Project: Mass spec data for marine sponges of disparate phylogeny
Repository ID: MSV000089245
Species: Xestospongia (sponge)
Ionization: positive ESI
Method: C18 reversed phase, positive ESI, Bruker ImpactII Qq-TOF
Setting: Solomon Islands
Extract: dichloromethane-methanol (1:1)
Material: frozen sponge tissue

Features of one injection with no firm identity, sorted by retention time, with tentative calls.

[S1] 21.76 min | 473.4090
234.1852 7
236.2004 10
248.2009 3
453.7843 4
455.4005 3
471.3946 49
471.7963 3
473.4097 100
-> C30H53N2O2+; most likely C30H52N2O2 as [M+H]+. No structure assigned.

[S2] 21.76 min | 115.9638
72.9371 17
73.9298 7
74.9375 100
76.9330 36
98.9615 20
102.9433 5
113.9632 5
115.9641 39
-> Likely inorganic or metal-containing ion. A better scan would help confirm this.

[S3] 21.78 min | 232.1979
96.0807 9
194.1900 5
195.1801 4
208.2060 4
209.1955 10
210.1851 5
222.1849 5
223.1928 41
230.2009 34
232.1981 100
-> Formula: undetermined. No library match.

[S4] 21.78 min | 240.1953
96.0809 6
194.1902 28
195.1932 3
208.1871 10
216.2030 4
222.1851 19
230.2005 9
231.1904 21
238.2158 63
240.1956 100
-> Best ion formula, uncertain: C14H26NO2+.

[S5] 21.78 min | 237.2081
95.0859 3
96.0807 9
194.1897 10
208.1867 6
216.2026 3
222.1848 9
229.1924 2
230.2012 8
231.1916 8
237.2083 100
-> By mass alone: 96.0807 C6H10N+. Tentative formulas, best first: C13H25N4+ (51% of fragment height). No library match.

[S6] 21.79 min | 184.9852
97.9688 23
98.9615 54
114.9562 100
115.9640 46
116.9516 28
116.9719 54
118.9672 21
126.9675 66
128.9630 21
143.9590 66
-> Likely inorganic or metal-containing ion.

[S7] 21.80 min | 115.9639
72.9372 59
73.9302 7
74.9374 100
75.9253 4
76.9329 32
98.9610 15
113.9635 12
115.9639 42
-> Likely inorganic or metal-containing ion.

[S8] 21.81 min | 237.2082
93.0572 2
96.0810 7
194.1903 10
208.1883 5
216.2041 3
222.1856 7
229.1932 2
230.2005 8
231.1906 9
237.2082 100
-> By mass alone: 96.0810 C6H10N+. Formula: undetermined. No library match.

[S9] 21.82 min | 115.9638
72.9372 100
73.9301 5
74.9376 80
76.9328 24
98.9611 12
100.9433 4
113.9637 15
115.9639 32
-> Likely inorganic or metal-containing ion.

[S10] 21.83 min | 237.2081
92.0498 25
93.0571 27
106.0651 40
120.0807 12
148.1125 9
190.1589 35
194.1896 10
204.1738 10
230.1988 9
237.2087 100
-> By mass alone: 148.1125 C10H14N+, 120.0807 C8H10N+, 106.0651 C7H8N+, 92.0498 C6H6N+. Commonly read as 120.0807 (phenylalanine immonium), though other structures fit. Formula: undetermined. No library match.

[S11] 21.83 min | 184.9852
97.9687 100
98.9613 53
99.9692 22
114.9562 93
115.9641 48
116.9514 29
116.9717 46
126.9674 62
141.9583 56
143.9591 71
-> Likely metal adduct ion.

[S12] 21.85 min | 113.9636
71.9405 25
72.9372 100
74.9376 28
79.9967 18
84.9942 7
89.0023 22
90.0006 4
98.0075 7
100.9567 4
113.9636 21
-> Likely inorganic or metal-containing ion.

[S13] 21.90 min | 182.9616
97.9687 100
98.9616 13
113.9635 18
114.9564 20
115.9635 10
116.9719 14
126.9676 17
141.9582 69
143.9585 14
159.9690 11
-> Likely inorganic or metal-containing ion.

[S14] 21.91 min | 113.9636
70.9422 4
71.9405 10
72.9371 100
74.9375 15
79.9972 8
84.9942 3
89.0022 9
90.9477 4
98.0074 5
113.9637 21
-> Likely inorganic or metal-containing ion.

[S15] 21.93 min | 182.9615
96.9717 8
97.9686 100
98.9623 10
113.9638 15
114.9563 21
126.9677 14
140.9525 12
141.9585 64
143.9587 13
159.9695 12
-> Likely inorganic or metal-containing ion.
